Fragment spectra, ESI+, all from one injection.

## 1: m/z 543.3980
very strong (>70%): 272.2021 [C18H26NO+]
medium (10-30%): 270.1863 [C18H24NO+], 273.2045
weak (<10%): 271.1871
Result: Tentative composition C36H51N2O2+. Confidence 0.77. RT = 274 s

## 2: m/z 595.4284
very strong (>70%): 298.2169 [C20H28NO+]
medium (10-30%): 296.2026 [C20H26NO+], 299.2216
weak (<10%): 159.0711, 172.0744
Result: Tentative composition C40H55N2O2+. Confidence 0.81. RT = 287 s

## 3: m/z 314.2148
very strong (>70%): 314.2112 [precursor]
strong (30-70%): 159.0688
medium (10-30%): 158.0600 [C10H8NO+], 172.0756 [C11H10NO+], 175.0619, 186.0930 [C12H12NO+], 188.0692 [C11H10NO2+], 312.2325
weak (<10%): 146.0610 [C9H8NO+], 160.0759 [C10H10NO+], 173.0808, 174.0614, 184.0754 [C12H10NO+], 197.0804, 198.0899 [C13H12NO+], 200.1037, 211.1008, 296.2053
Result: Tentative composition C20H28NO2+. Confidence 0.74. RT = 289 s.
Candidates for C20H27NO2 [M+H]+, with the chance of each: 1-hydroxy-2-[(Z)-undec-4-enyl]quinolin-4-one, CCCCCCC=CCCCc1cc(=O)c2ccccc2n1O: 7%; 1-methoxy-3-methyl-2-[(E)-non-2-enyl]quinolin-4-one, CCCCCCC=CCc1c(C)c(=O)c2ccccc2n1OC: 5%; something else: 88%

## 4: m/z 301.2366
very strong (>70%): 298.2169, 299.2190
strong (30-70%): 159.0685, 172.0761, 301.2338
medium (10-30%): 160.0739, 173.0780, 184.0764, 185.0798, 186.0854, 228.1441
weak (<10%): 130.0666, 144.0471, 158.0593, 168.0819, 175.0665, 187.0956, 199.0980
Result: Composition C20H30NO+; not identified further. The selected precursor is its M+1 isotope peak. RT = 291 s

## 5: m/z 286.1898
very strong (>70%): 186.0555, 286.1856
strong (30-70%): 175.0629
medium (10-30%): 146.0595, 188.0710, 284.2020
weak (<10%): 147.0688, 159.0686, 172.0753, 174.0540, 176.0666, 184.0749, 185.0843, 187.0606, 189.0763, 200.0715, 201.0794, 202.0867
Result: Reads as calcium adduct ion (CaC15H29NNa+). Confidence 0.79. RT = 293 s

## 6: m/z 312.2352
very strong (>70%): 310.2152, 312.2320 [precursor]
strong (30-70%): 159.0680, 172.0766 [C11H10NO+]
medium (10-30%): 160.0750 [C10H10NO+], 174.0562, 175.0634, 184.0759 [C12H10NO+], 186.0899 [C12H12NO+], 188.0738, 198.0926 [C13H12NO+], 210.0935
weak (<10%): 146.0576, 158.0629, 173.0796, 183.0690, 185.0802, 200.1054 [C13H14NO+]
Result: Likely formula C21H29NO ([M+H]+, ion C21H30NO+). Class: Quinolines and derivatives. Confidence 0.92. RT = 297 s.
Candidates for C21H29NO [M+H]+, with the chance of each: CCCCCCCCC=CCCc1cc(=O)c2ccccc2[nH]1 (in silico): 8%; 2-(3'-(2'-hexylcyclopropyl)propyl)-4-hydroxyquinoline, CCCCCCC1CC1CCCc1cc(=O)c2ccccc2[nH]1: 7%; something else: 85%

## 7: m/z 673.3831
very strong (>70%): 673.3759 [precursor]
strong (30-70%): 211.1305, 315.1074, 381.2582 [C20H38NaO5+], 527.3259 [C28H47O9+]
medium (10-30%): 153.1258, 316.1134, 333.1166, 503.2445
weak (<10%): 129.0566, 169.0476, 170.1516, 185.0121, 213.0494, 253.0621, 357.1771 [C14H29O10+], 358.1897, 382.2643
Result: Tentatively Rha-Rha-C10-C10, CCCCCCCC(CC(=O)O)OC(=O)CC(CCCCCCC)OC1OC(C)C(O)C(O)C1OC1OC(C)C(O)C(O)C1O or a related isomer (C32H58O13, [M+Na]+). Class: Fatty Acyls. Confidence 0.63. RT = 297 s.
Candidates for C32H58O13 [M+Na]+, with the chance of each: Rha-Rha-C10-C10, CCCCCCCC(CC(=O)O)OC(=O)CC(CCCCCCC)OC1OC(C)C(O)C(O)C1OC1OC(C)C(O)C(O)C1O: 63%; CCCCCCCC(CC(=O)O)OC(=O)CC(CCCCCCC)OC1OC(C)C(O)C(OC2OC(C)C(O)C(O)C2O)C1O: 6%; CCCCCCCC(CC(=O)O)OC(=O)CC(CCCCCCC)OC1(OC2OC(C)C(O)C(O)C2O)COC(C)C(O)C1O: 5%; CCCCCC(C)C(CC(=O)O)OC(=O)CC(OC1OC(C)C(O)C(O)C1OC1OC(C)C(O)C(O)C1O)C(C)CCCCC: 4%; something else: 22%

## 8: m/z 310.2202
very strong (>70%): 159.0674, 172.0762 [C11H10NO+], 310.2188 [precursor]
medium (10-30%): 160.0706, 184.0745 [C12H10NO+], 185.0807, 186.0915 [C12H12NO+], 198.0877
weak (<10%): 146.0597 [C9H8NO+], 168.0824 [C12H10N+], 173.0794, 174.0543, 183.0708, 188.0677, 196.0728, 199.0998, 213.1092, 227.0919
Result: Likely formula C21H27NO ([M+H]+, ion C21H28NO+). Confidence 0.81. RT = 301 s.
Candidates for C21H27NO [M+H]+, with the chance of each: CCCCCC=CCC=CCCc1cc(=O)c2ccccc2[nH]1 (in silico): 12%; 1-methyl-2-undeca-1,5-dienylquinolin-4-one, CCCCCC=CCCC=Cc1cc(=O)c2ccccc2n1C: 3%; something else: 85%

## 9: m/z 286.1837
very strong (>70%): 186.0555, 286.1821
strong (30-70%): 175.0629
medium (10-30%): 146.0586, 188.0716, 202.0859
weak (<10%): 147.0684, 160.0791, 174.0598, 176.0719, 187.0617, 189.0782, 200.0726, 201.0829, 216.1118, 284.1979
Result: Reads as calcium adduct ion (CaC17H28N+). Confidence 0.68. RT = 303 s

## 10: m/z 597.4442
very strong (>70%): 298.2164 [C20H28NO+], 300.2327 [C20H30NO+]
medium (10-30%): 299.2187
weak (<10%): 196.0434, 296.1981, 301.2377, 419.0450, 595.3729
Result: Likely formula C40H56N2O2 ([M+H]+, ion C40H57N2O2+). Confidence 0.81. RT = 308 s.
Candidates for C40H56N2O2 [M+H]+, with the chance of each: CC1CC(=O)C=C2CCC3C4CCC(=NN=C5CCC6C7CCC8=CC(=O)CC(C)C8(C)C7CCC56C)C4(C)CCC3C21C: 45%; CCCCCCCCCCc1cnc2c(O)c(CCc3ccc4cc(CCCCCCCCCC)cnc4c3O)ccc2c1: 5%; something else: 50%

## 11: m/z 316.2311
very strong (>70%): 316.2305 [precursor]
medium (10-30%): 159.0683, 162.0546 [C9H8NO2+], 175.0634, 188.0716 [C11H10NO2+], 314.2107
weak (<10%): 144.0434 [C9H6NO+], 146.0595 [C9H8NO+], 158.0592 [C10H8NO+], 160.0759 [C10H10NO+], 172.0763 [C11H10NO+], 173.0750, 174.0563 [C10H8NO2+], 176.0719 [C10H10NO2+], 186.0574, 198.0922, 214.1268, 298.2111
Result: Likely formula C20H29NO2 ([M+H]+, ion C20H30NO2+). Class: Quinolines and derivatives. Confidence 0.94. RT = 310 s.
Candidates for C20H29NO2 [M+H]+, with the chance of each: 1-hydroxy-2-undecylquinolin-4-one, CCCCCCCCCCCc1cc(=O)c2ccccc2n1O: 46%; 3-hydroxy-2-undecyl-1H-quinolin-4-one, CCCCCCCCCCCc1[nH]c2ccccc2c(=O)c1O: 6%; 2-decyl-1-hydroxy-3-methylquinolin-4-one, CCCCCCCCCCc1c(C)c(=O)c2ccccc2n1O: 4%; something else: 44%

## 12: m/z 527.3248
very strong (>70%): 527.3208 [precursor]
strong (30-70%): 211.1298 [C10H20NaO3+], 357.1900, 381.2638
medium (10-30%): 169.0471 [C6H10NaO4+]
weak (<10%): 98.9805, 143.0049, 187.0636, 193.0650 [C14H9O+], 193.1270, 212.1339, 214.0832, 227.0954, 260.1682, 287.1199, 358.1859, 382.2596, 509.7690
Result: [M+Na]+ of C26H48O9; probably Rha-C10-C10, CCCCCCCC(CC(=O)O)OC(=O)CC(CCCCCCC)OC1OC(C)C(O)C(O)C1O or a near isomer. Class: Fatty Acyls. Confidence 0.78. RT = 318 s.
Candidates for C26H48O9 [M+Na]+, with the chance of each: Rha-C10-C10, CCCCCCCC(CC(=O)O)OC(=O)CC(CCCCCCC)OC1OC(C)C(O)C(O)C1O: 78%; something else: 22%

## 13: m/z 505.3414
very strong (>70%): 153.1270 [C10H17O+]
strong (30-70%): 171.1361 [C10H19O2+]
medium (10-30%): 135.1178 [C10H15+], 154.1302
weak (<10%): 83.0879, 95.0873, 97.0679, 107.0827, 109.1040, 111.1153 [C8H15+], 115.0769 [C6H11O2+], 125.1304, 172.1393
Result: [M+H]+ of C26H48O9; probably Rha-C10-C10, CCCCCCCC(CC(=O)O)OC(=O)CC(CCCCCCC)OC1OC(C)C(O)C(O)C1O or a near isomer. Class: Fatty Acyls. Confidence 0.79. RT = 319 s.
Candidates for C26H48O9 [M+H]+, with the chance of each: Rha-C10-C10, CCCCCCCC(CC(=O)O)OC(=O)CC(CCCCCCC)OC1OC(C)C(O)C(O)C1O: 79%; something else: 21%

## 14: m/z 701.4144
very strong (>70%): 409.2915, 701.4099 [precursor]
strong (30-70%): 315.1057, 555.3489 [C28H52NaO9+]
medium (10-30%): 211.1325, 503.2479
weak (<10%): 187.0600 [C8H11O5+], 256.2356, 316.1226, 333.1059, 357.1889, 391.1598, 410.3013, 411.2817, 420.2201, 423.1913, 504.2388, 519.1884
Result: Likely formula C34H62O13 ([M+Na]+, ion C34H62NaO13+). Class: Fatty Acyls. Confidence 0.89. RT = 324 s.
Candidates for C34H62O13 [M+Na]+, with the chance of each: CCCCCCCCCC(CC(=O)O)OC(=O)CC(CCCCCCC)OC1OC(C)C(O)C(O)C1OC1OC(C)C(O)C(O)C1O: 30%; something else: 70%

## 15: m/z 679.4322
very strong (>70%): 181.1588 [C12H21O+]
strong (30-70%): 153.1282 [C10H17O+], 163.1485 [C12H19+], 171.1389 [C10H19O2+], 199.1692 [C12H23O2+]
medium (10-30%): 135.1199, 171.0664 [C8H11O4+], 239.0975, 293.1293 [C23H17+]
weak (<10%): 79.0541 [C6H7+], 111.1138, 129.0567, 164.1506, 183.0667 [C9H11O4+], 189.1522, 217.1815 [C12H25O3+], 257.1003 [C12H17O6+], 275.1135 [C12H19O7+]
Result: Tentatively CCCCCCCCCC(CC(=O)OC(CCCCCCC)CC(=O)O)OC1OC(C)C(O)C(O)C1OC1OC(C)C(O)C(O)C1O or a related isomer (C34H62O13, [M+H]+). Class: Fatty Acyls. Confidence 0.52. RT = 324 s.
Candidates for C34H62O13 [M+H]+, with the chance of each: CCCCCCCCCC(CC(=O)OC(CCCCCCC)CC(=O)O)OC1OC(C)C(O)C(O)C1OC1OC(C)C(O)C(O)C1O: 18%; CCCCCCCCCC(CC(=O)O)OC(=O)CC(CCCCCCC)OC1OC(C)C(O)C(O)C1OC1OC(C)C(O)C(O)C1O: 14%; something else: 68%

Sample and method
Sample origin: Pseudomonas aeruginosa
Acquired on: microTOF LC
Preparation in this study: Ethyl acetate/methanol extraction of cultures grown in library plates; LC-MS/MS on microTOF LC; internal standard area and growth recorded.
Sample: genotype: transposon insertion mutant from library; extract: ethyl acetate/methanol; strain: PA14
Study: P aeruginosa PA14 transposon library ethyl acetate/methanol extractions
Tags: proteomics
MassIVE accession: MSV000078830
